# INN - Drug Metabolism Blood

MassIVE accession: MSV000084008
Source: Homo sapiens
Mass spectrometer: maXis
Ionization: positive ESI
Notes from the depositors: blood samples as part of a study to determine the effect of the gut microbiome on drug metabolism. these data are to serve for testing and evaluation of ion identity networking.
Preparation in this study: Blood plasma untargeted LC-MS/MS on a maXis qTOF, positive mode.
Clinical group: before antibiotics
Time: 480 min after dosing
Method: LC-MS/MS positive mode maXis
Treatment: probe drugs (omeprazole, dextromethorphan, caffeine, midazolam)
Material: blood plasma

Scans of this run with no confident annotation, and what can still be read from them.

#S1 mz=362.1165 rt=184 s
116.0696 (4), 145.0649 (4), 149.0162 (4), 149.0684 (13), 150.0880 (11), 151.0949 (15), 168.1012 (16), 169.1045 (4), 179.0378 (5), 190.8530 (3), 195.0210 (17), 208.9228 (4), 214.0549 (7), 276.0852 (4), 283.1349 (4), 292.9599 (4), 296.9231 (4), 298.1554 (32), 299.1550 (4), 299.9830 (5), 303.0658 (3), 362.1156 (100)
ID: [M+H]+ of C17H19N3O4S, probably Omeprazole sulfone, COc1ccc2nc(S(=O)(=O)Cc3ncc(C)c(OC)c3C)[nH]c2c1. Likely class: Benzimidazoles.
Ranked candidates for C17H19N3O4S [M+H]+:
Omeprazole sulfone, COc1ccc2nc(S(=O)(=O)Cc3ncc(C)c(OC)c3C)[nH]c2c1 (0.88)
none of these (0.12)
Fragment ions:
116.0696 C5H10NO2+
145.0649 C10H9O+
149.0162 C7H5N2S+
150.0880 C4H12N3O3+
168.1012 C9H14NO2+
179.0378 C6H11O4S+
214.0549 C9H12NO3S+ from *S(=O)(=O)Cc1ncc(C)c(OC)c1C
298.1554 C17H20N3O2+ (O2S lost)
303.0658 C16H15O4S+ (CH5N3 lost)
362.1156 C17H20N3O4S+ precursor

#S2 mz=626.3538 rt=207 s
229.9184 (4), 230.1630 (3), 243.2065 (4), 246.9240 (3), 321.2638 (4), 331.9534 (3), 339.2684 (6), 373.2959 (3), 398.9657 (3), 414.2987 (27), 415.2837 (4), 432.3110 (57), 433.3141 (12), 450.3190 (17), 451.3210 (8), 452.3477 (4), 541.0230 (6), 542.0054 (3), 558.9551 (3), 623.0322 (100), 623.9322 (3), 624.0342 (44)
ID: C32H52NO11+; most likely C32H51NO11 as [M+H]+. No structure assigned. Some main peaks are unassigned, so the spectrum may be mixed.

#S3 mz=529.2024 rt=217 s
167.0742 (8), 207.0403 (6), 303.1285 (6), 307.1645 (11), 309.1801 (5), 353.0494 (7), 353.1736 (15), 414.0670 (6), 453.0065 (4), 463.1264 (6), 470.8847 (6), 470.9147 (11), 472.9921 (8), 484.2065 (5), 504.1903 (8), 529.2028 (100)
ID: Best ion formula, uncertain: C26H34NaO10+. A better scan would help confirm this.

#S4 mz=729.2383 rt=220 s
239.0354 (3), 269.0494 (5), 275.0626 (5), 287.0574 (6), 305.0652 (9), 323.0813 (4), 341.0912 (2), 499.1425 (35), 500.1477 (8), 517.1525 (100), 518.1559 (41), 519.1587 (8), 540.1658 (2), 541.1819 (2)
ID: Formula candidates: C34H42NaO16+ (score 0.10, explains 93%).

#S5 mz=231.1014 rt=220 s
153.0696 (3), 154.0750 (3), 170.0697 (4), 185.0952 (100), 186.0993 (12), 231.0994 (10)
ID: C14H15O3+; most likely C14H14O3 as [M+H]+. No structure assigned. A better scan would help confirm this.
Fragment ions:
185.0952 C13H13O+ (CH2O2 lost)
231.0994 C14H15O3+ precursor

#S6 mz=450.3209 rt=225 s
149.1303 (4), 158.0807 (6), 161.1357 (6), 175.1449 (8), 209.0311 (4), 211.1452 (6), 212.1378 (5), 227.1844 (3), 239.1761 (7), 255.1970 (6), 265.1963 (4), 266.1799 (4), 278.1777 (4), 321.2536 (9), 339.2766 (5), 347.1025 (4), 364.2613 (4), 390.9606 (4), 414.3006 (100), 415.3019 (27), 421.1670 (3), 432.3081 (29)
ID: C26H44NO5+; most likely C26H43NO5 as [M+H]+. No structure assigned. Likely class: Steroids and steroid derivatives.
Ranked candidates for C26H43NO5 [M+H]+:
glycodeoxycholic acid, CC(CCC(=O)NCC(=O)O)C1CCC2C3CCC4CC(O)CCC4(C)C3CC(O)C12C (0.30)
Glycohyodeoxycholic acid, CC(CCC(=O)NCC(=O)O)C1CCC2C3CC(O)C4CC(O)CCC4(C)C3CCC12C (0.08)
none of these (0.62)
Fragment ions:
158.0807 C7H12NO3+
255.1970 C15H27O3+
414.3006 C26H40NO3+ (2 H2O lost)
432.3081 C26H42NO4+ (H2O lost)

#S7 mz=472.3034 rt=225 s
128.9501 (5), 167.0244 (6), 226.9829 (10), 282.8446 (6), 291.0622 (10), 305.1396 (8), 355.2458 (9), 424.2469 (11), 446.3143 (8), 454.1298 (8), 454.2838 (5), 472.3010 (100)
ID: The ion is C26H43NNaO5+. Another ion of the same compound would help confirm this.

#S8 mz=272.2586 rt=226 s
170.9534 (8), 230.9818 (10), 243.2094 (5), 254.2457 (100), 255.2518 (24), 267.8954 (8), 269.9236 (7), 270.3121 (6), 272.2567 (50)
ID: Best ion formula, uncertain: C16H34NO2+.
Ranked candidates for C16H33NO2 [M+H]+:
3-dehydrohexadecasphinganine, CCCCCCCCCCCCCC(=O)C(N)CO (0.17)
none of these (0.83)
Fragment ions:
254.2457 C16H32NO+ (H2O lost)
272.2567 C16H34NO2+ precursor

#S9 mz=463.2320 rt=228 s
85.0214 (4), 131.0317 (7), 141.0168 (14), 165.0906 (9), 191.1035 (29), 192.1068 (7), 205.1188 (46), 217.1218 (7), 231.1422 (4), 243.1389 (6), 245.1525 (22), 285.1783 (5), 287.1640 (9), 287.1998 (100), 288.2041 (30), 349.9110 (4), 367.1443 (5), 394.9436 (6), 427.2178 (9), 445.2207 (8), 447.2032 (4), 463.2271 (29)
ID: Best ion formula, uncertain: C25H35O8+. A better scan would help confirm this.
Fragment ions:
141.0168 C6H5O4+
165.0906 C10H13O2+
217.1218 C14H17O2+
243.1389 C16H19O2+
245.1525 C16H21O2+
287.1640 C18H23O3+
287.1998 C19H27O2+
445.2207 C25H33O7+ (H2O lost)
447.2032 C24H31O8+ (CH4 lost)

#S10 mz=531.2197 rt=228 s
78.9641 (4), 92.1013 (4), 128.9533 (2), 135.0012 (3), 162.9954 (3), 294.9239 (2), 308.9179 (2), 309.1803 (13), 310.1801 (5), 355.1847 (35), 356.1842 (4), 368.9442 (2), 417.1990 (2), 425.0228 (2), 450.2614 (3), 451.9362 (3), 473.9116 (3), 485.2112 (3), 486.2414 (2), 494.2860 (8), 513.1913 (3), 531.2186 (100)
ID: The ion is C26H36NaO10+. A better scan would help confirm this.
Fragment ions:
309.1803 C19H26NaO2+
355.1847 C20H28NaO4+
485.2112 C25H34NaO8+ (CH2O2 lost)
531.2186 C26H36NaO10+ precursor

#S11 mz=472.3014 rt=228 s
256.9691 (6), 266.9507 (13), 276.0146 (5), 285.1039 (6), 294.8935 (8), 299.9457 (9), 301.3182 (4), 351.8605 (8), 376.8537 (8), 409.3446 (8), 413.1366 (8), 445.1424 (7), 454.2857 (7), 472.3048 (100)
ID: The ion is C26H43NNaO5+. Another ion of the same compound would help confirm this.

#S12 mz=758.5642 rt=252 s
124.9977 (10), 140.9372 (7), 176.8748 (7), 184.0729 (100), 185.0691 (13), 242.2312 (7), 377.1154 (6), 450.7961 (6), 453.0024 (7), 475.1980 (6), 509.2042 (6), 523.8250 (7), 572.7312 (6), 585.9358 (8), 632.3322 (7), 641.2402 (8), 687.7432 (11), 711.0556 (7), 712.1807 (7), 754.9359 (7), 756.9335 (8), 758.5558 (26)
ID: A weak lead: PC 34:2, C42H80NO8P, [M+H]+.
Fragment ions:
184.0729 C5H15NO4P+

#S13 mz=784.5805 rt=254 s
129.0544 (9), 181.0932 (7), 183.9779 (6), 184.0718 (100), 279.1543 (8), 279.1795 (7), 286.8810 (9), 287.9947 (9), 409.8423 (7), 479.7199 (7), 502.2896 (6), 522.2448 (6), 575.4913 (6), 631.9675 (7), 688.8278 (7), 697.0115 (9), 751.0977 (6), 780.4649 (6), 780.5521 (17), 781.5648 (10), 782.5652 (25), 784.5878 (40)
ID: C44H83NO8P+; most likely C44H82NO8P as [M+H]+. No structure assigned. Likely class: Glycerophospholipids.
Fragment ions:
129.0544 C6H9O3+
184.0718 C5H15NO4P+
502.2896 C25H45NO7P+
784.5878 C44H83NO8P+ precursor

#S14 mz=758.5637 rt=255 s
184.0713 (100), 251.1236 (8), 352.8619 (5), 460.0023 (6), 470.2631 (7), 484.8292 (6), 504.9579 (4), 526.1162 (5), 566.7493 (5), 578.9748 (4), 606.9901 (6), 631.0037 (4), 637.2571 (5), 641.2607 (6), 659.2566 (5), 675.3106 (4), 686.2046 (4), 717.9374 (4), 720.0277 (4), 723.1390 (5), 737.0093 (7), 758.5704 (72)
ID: Best ion formula, uncertain: C42H81NO8P+.
Fragment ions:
184.0713 C5H15NO4P+
758.5704 C42H81NO8P+ precursor

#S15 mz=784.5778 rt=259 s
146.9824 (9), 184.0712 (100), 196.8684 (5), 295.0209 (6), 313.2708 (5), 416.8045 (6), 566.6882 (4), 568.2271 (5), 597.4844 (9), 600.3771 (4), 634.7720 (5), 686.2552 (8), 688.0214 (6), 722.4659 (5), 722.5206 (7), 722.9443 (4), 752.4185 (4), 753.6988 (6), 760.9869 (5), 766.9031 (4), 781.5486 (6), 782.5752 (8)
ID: A weak lead: PC 36:3, C44H82NO8P, [M+H]+.
Fragment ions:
146.9824 C4H4O4P+
184.0712 C5H15NO4P+
313.2708 C19H37O3+
597.4844 C32H70O7P+

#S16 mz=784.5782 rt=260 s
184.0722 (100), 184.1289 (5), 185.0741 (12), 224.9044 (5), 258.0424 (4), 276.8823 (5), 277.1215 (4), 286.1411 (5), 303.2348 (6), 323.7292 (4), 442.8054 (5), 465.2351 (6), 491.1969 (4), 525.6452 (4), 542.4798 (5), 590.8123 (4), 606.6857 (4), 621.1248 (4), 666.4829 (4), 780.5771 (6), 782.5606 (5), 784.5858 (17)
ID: Best ion formula, uncertain: C44H83NO8P+.
Fragment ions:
184.0722 C5H15NO4P+
303.2348 C20H31O2+
666.4829 C38H69NO6P+
784.5858 C44H83NO8P+ precursor

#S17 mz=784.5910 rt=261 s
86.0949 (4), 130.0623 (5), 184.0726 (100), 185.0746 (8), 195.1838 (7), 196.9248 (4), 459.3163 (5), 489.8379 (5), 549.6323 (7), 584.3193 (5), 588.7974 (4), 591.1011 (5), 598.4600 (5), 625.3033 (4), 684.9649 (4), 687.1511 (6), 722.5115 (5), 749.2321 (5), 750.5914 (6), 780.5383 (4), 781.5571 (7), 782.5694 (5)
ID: C44H83NO8P+; most likely C44H82NO8P as [M+H]+. No structure assigned. Likely class: Glycerophospholipids.
Fragment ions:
184.0726 C5H15NO4P+
598.4600 C34H65NO5P+
722.5115 C41H73NO7P+ (C3H10O lost)

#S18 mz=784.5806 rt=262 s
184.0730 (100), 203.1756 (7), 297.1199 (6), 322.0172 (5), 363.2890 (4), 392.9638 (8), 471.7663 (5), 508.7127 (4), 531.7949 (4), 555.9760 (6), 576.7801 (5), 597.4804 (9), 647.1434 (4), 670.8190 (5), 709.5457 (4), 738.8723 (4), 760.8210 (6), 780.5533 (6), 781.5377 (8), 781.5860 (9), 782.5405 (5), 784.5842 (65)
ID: C44H83NO8P+; most likely C44H82NO8P as [M+H]+. No structure assigned.
Fragment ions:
184.0730 C5H15NO4P+
363.2890 C23H39O3+
597.4804 C32H70O7P+
784.5842 C44H83NO8P+ precursor

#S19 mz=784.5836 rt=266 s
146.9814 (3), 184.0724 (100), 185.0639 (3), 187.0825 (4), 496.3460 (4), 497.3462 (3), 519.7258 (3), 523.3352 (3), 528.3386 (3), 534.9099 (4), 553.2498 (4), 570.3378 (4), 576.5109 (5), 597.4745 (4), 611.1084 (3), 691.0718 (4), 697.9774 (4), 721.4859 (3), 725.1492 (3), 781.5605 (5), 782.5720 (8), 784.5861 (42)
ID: C44H83NO8P+; most likely C44H82NO8P as [M+H]+. No structure assigned.
Fragment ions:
184.0724 C5H15NO4P+
576.5109 C33H71NO4P+
784.5861 C44H83NO8P+ precursor

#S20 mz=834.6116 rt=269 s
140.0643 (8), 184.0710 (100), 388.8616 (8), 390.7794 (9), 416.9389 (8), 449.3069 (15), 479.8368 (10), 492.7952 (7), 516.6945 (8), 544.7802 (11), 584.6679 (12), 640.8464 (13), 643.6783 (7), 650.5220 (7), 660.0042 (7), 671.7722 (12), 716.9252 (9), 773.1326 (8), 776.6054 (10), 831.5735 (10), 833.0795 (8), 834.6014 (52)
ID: Best ion formula, uncertain: C48H85NO8P+. A better scan would help confirm this.

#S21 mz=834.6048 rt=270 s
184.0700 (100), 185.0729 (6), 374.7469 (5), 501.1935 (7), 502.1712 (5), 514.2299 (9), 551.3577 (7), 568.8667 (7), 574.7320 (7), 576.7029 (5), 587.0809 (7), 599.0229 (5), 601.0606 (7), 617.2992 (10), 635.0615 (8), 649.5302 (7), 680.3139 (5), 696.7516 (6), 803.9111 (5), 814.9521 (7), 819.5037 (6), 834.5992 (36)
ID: Best ion formula, uncertain: C48H85NO8P+.

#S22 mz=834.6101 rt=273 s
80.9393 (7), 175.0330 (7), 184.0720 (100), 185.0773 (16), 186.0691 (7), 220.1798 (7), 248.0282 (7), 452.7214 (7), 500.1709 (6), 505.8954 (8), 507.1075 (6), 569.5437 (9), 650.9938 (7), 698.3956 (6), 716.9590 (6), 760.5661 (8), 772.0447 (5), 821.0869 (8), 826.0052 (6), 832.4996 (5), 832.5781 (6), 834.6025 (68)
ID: Likely the lipid PC 40:6 (C48H84NO8P, [M+H]+). A better scan would help confirm this.
Fragment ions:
184.0720 C5H15NO4P+
834.6025 C48H85NO8P+ precursor
